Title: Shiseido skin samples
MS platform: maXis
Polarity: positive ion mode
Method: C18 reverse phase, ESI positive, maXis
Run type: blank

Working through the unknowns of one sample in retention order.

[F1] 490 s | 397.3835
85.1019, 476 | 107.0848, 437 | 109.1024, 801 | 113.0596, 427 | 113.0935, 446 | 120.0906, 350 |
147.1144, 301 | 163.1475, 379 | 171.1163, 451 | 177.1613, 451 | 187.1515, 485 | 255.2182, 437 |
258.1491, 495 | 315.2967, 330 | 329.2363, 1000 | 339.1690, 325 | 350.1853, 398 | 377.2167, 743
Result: No formula scored well. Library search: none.

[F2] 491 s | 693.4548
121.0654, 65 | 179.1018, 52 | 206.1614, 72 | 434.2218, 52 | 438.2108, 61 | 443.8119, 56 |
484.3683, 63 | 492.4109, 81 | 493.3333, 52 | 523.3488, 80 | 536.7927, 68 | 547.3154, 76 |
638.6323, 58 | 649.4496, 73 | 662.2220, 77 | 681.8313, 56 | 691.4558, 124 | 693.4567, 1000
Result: Ion formula C37H66NaO10+; adduct and structure open. Another ion of the same compound would help confirm this.

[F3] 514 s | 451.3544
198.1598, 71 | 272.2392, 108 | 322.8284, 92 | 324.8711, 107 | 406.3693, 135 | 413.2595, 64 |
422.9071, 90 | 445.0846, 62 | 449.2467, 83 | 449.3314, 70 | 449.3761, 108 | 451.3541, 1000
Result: Ion formula probably C29H48NaO2+. Another ion of the same compound would help confirm this.

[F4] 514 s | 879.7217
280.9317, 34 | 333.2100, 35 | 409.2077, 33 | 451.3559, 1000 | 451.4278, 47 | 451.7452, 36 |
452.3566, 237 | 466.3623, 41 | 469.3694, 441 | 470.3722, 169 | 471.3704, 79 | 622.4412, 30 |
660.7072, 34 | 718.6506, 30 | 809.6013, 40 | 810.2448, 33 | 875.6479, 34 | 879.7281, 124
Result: Ion formula probably C58H96NaO4+. A better scan would help confirm this.

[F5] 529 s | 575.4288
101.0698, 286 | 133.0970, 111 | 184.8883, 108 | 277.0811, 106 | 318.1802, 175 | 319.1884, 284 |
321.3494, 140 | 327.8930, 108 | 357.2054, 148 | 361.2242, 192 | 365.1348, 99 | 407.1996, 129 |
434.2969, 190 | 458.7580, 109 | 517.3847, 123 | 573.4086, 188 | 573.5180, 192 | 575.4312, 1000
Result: No formula scored well. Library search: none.

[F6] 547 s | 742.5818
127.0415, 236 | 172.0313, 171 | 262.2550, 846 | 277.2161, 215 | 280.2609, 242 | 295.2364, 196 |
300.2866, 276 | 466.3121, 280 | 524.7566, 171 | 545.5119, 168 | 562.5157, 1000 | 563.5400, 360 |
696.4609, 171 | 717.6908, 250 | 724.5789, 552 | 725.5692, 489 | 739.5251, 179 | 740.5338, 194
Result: C42H80NO9+; most likely C42H79NO9 as [M+H]+. No structure assigned.
Annotated peaks: 262.2550: C18H32N+; 277.2161: C18H29O2+; 280.2609: C18H34NO+; 300.2866: C18H38NO2+; 562.5157: C36H68NO3+; 563.5400: C37H71O3+; 724.5789: C42H78NO8+ loss of H2O

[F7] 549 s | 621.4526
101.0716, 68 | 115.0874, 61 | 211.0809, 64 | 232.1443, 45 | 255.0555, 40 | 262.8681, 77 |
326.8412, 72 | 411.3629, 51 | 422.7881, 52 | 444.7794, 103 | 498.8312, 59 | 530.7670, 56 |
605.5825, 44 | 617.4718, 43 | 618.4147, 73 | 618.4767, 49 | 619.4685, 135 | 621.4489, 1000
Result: No formula scored well. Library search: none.
